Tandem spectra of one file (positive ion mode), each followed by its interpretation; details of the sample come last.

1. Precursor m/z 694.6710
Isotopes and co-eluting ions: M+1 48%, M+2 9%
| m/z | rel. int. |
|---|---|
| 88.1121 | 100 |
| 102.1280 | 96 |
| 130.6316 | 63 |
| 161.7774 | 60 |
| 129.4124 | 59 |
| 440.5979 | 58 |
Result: Tentative composition C44H88NO4+. A better scan would help confirm this. Observed at 1198 s. CE 30.

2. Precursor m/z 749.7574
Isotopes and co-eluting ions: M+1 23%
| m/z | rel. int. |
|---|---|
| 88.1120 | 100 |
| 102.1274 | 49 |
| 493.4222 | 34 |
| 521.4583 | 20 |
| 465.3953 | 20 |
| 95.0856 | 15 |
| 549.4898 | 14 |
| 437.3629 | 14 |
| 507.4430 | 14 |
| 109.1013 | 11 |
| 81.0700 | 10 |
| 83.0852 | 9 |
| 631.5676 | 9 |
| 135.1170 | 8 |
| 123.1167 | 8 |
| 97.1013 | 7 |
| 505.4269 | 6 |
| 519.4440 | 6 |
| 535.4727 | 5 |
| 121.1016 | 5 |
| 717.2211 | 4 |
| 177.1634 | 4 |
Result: Tentative composition C49H98NO3+. The selected precursor is its M+1 isotope peak. (p = 0.71). Observed at 1199 s. CE 30.

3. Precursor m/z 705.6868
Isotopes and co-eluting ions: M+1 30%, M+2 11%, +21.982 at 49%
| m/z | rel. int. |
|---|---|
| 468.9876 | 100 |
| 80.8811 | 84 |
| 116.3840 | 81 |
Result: Tentative composition C45H89N2O3+. This ion alone may not settle the call. Much of the strong signal is not assigned to this ion. Observed at 1199 s. CE 30.

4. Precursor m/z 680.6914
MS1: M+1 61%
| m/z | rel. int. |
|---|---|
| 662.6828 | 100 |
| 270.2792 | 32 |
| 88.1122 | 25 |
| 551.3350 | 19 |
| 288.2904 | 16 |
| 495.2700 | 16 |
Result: Ion formula C44H90NO3+; adduct and structure open. Observed at 1199 s. CE 30.

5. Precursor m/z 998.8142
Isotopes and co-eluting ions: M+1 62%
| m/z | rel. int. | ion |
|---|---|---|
| 591.5344 | 100 | C38H71O4+ |
| 310.3105 | 28 | C20H40NO+ |
| 592.5345 | 9 |  |
| 109.1013 | 7 | C8H13+ |
| 265.2521 | 5 | C18H33O+ |
Result: C58H113NO9P+; most likely C58H112NO9P as [M+H]+. No structure assigned. Class: Glycerophospholipids. (p = 0.96). Observed at 1197 s. CE 30.
Structure candidates for C58H112NO9P [M+H]+, most likely first: CCCCCCCCC=CCCCCCCCC(=O)OC(COC(=O)CCCCCCCCCCCCCCCC)COP(=O)(O)OCCNC(=O)CCCCCCCCCCCCCCCCC: 0.11 | CCCCCCCCC=CCCCCCCCC(=O)OCC(COP(=O)(O)OCCNC(=O)CCCCCCCCCCCCCCCCC)OC(=O)CCCCCCCCCCCCCCCC: 0.08 | other: 0.81

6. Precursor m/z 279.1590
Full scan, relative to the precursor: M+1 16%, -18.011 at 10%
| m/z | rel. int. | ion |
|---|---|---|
| 149.0233 | 100 | C8H5O3+ |
| 56.8649 | 6 |  |
| 73.6785 | 6 |  |
| 57.2512 | 6 |  |
| 182.2622 | 6 |  |
| 70.5363 | 5 |  |
Result: Ion formula C16H23O4+; adduct and structure open. A better scan would help confirm this. (p = 0.98). Observed at 1198 s. CE 30.
Structure candidates for C16H22O4 [M+H]+, most likely first: Dibutyl phthalate, CCCCOC(=O)c1ccccc1C(=O)OCCCC: 0.23 | Octyl hydrogen phthalate, CCCCCCCCOC(=O)c1ccccc1C(=O)O: 0.05 | Diisobutyl phthalate, CC(C)COC(=O)c1ccccc1C(=O)OCC(C)C: 0.04 | other: 0.68

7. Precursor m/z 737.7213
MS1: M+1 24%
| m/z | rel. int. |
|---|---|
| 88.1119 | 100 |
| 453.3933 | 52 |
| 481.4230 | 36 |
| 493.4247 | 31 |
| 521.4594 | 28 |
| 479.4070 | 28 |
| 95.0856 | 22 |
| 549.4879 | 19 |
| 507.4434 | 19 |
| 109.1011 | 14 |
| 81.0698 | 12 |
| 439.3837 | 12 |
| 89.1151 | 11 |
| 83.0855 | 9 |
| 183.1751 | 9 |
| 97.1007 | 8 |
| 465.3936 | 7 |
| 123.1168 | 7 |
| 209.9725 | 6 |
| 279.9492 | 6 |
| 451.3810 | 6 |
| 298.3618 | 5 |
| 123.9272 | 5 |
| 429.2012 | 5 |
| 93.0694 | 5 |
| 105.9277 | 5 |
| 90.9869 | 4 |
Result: Tentative composition C47H94NO4+. The selected precursor is its M+1 isotope peak. (p = 0.80). Observed at 1199 s. CE 30.

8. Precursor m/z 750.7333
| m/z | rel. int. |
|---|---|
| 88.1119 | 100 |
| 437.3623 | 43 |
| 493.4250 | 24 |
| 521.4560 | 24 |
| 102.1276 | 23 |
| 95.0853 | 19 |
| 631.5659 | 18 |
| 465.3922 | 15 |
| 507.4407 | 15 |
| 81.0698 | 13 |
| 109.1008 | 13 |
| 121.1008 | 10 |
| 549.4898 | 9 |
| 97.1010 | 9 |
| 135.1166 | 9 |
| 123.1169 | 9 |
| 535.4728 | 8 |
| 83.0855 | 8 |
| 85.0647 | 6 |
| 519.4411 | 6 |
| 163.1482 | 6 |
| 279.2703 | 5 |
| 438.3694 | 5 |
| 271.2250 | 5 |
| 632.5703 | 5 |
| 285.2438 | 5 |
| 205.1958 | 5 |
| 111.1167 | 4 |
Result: Low-mass fragments fit 163.1482 C12H19+, 135.1166 C10H15+, 123.1169 C9H15+, 121.1008 C9H13+, 109.1008 C8H13+, 102.1276 C6H16N+, 97.1010 C7H13+, 95.0853 C7H11+, 88.1119 C5H14N+, 85.0647 C5H9O+, 83.0855 C6H11+, 81.0698 C6H9+. Tentative formulas, best first: C48H96NO4+ 0.32. The spectrum may be mixed. Observed at 1200 s. CE 30.

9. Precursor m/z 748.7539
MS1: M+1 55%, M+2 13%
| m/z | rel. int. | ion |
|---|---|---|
| 102.1275 | 100 | C6H16N+ |
| 96.7104 | 8 |  |
| 83.1816 | 7 |  |
| 90.5518 | 7 |  |
| 204.5927 | 7 |  |
| 148.6029 | 7 |  |
| 118.7634 | 6 |  |
Result: Tentative composition C49H98NO3+. A better scan would help confirm this. (p = 0.71). Observed at 1198 s. CE 30.

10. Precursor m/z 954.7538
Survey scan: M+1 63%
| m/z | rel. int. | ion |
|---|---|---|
| 131.0860 | 100 | C10H11+ |
| 635.5093 | 96 | C38H69NO6+• |
| 201.1650 | 94 |  |
| 121.1005 | 78 | C9H13+ |
| 351.2917 | 65 | C25H37N+• |
| 205.8513 | 63 |  |
Result: Tentative composition C62H100NO6+. (p = 0.75). Observed at 1198 s. CE 30.

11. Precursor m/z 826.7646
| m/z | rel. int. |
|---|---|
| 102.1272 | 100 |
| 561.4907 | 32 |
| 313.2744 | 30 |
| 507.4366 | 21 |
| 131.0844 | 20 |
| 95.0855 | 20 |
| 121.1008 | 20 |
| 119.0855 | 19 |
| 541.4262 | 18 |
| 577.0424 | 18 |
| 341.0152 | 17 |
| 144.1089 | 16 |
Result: Low-mass fragments fit 121.1008 C9H13+, 119.0855 C9H11+, 102.1272 C6H16N+, 95.0855 C7H11+. The spectrum may be mixed. Observed at 1200 s. CE 30.

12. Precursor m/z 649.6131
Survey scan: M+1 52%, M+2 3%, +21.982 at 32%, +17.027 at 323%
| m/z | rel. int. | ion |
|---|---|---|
| 97.1010 | 100 | C7H13+ |
| 111.1166 | 78 | C8H15+ |
| 83.0854 | 66 | C6H11+ |
| 69.0698 | 37 | C5H9+ |
| 71.0855 | 35 | C5H11+ |
| 85.1009 | 32 | C6H13+ |
| 125.1323 | 30 | C9H17+ |
| 95.0855 | 15 | C7H11+ |
| 219.2110 | 14 | C16H27+ |
| 237.2209 | 11 | C16H29O+ |
| 81.0700 | 10 | C6H9+ |
| 121.1013 | 9 | C9H13+ |
| 135.1169 | 9 | C10H15+ |
| 109.1011 | 8 | C8H13+ |
| 139.1486 | 8 | C10H19+ |
| 149.1324 | 7 | C11H17+ |
| 139.1120 | 6 | C9H15O+ |
| 123.1164 | 6 | C9H15+ |
| 163.1482 | 5 | C12H19+ |
| 125.0965 | 5 | C8H13O+ |
Result: Tentative composition C42H81O4+. (p = 0.80). Observed at 1198 s. CE 30.

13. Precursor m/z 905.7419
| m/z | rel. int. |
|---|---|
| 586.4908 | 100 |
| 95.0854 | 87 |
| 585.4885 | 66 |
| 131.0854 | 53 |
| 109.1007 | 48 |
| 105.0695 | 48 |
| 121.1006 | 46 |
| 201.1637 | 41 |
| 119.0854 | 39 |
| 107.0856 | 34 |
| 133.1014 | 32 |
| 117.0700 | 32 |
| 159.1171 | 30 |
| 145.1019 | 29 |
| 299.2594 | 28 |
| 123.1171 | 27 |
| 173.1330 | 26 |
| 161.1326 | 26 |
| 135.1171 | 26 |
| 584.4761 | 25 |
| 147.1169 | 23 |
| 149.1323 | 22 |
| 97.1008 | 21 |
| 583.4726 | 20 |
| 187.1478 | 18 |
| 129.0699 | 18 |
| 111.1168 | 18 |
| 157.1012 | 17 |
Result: Ion formula C58H98NO6+; adduct and structure open. Class: Glycerolipids. The selected precursor is its M+1 isotope peak. (p = 0.98). Observed at 1199 s. CE 30.

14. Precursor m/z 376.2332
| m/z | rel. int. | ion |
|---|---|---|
| 88.1120 | 100 | C5H14N+ |
| 59.0604 | 18 |  |
| 102.1277 | 18 | C6H16N+ |
| 162.5910 | 16 |  |
| 81.3424 | 15 |  |
Result: Tentative composition C18H34NO7+. A better scan would help confirm this. (p = 0.78) The spectrum may be mixed. Observed at 1198 s. CE 30.

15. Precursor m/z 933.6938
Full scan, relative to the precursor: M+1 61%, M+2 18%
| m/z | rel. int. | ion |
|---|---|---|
| 933.6925 | 100 | C60H94NaO6+ (precursor) |
| 631.4678 | 23 | C40H64NaO4+ |
| 665.4536 | 13 |  |
| 609.4860 | 7 |  |
| 325.2726 | 5 | C20H37O3+ |
| 325.2164 | 3 | C22H29O2+ |
| 131.0860 | 2 | C10H11+ |
| 632.4712 | 2 |  |
| 105.0696 | 2 | C8H9+ |
| 119.0846 | 2 | C9H11+ |
| 145.1019 | 2 | C11H13+ |
| 147.1172 | 1 | C11H15+ |
| 135.1167 | 1 | C10H15+ |
| 666.4728 | 1 |  |
| 352.8775 | 1 |  |
| 131.0172 | 1 |  |
Result: Tentative composition C60H94NaO6+. Observed at 1198 s. CE 30.

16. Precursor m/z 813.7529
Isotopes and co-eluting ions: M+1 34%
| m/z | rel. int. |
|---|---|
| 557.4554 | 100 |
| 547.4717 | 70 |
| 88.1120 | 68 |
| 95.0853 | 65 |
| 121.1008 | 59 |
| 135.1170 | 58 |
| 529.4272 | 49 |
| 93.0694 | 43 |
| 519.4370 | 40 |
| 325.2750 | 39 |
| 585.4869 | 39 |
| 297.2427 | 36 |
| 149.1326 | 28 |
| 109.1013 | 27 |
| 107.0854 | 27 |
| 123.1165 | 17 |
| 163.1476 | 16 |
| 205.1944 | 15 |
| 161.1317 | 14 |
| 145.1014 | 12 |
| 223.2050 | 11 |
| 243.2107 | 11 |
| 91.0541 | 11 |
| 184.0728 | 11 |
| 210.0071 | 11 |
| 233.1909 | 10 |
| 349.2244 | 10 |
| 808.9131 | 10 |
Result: Low-mass fragments fit 163.1476 C12H19+, 149.1326 C11H17+, 135.1170 C10H15+, 123.1165 C9H15+, 121.1008 C9H13+, 109.1013 C8H13+, 107.0854 C8H11+, 95.0853 C7H11+, 93.0694 C7H9+, 91.0541 C7H7+, 88.1120 C5H14N+. Observed at 1200 s. CE 30.

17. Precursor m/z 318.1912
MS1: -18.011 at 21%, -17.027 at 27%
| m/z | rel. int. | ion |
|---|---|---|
| 99.0439 | 100 | C5H7O2+ |
| 97.0646 | 76 | C6H9O+ |
| 193.0890 | 68 |  |
Result: Tentative composition C15H28NO6+. (p = 0.79). Observed at 1199 s. CE 30.

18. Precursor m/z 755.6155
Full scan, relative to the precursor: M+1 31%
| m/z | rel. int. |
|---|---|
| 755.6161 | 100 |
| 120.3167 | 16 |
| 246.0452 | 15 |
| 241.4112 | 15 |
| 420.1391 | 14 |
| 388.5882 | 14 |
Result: Ion formula C46H84NaO6+; adduct and structure open. A better scan would help confirm this. Observed at 1199 s. CE 30.

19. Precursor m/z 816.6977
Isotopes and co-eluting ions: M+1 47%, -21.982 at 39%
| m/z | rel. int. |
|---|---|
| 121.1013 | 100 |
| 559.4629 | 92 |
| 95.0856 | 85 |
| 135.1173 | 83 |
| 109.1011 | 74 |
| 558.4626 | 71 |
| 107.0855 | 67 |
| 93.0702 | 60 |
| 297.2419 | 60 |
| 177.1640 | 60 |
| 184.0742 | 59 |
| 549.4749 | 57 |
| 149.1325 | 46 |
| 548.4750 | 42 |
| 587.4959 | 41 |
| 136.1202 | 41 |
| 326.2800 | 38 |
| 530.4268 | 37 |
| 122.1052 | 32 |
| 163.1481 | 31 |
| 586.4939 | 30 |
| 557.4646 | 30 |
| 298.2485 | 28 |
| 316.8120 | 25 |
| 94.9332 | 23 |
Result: Low-mass fragments fit 163.1481 C12H19+, 149.1325 C11H17+, 121.1013 C9H13+, 109.1011 C8H13+, 107.0855 C8H11+, 95.0856 C7H11+, 93.0702 C7H9+. Observed at 1200 s. CE 30.

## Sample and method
Source: Caenorhabditis elegans
Mass spectrometer: Thermo Orbitrap ID-X Tribrid
Method: positive mode lipidomics, C18
Material: whole worms (day 1 adults)
Time: day 1 adult
Genotype: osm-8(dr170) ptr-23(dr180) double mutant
Medium: NGM plates with OP50, 51 mM NaCl
Sample: sample source: C.Elegans tissue
Title: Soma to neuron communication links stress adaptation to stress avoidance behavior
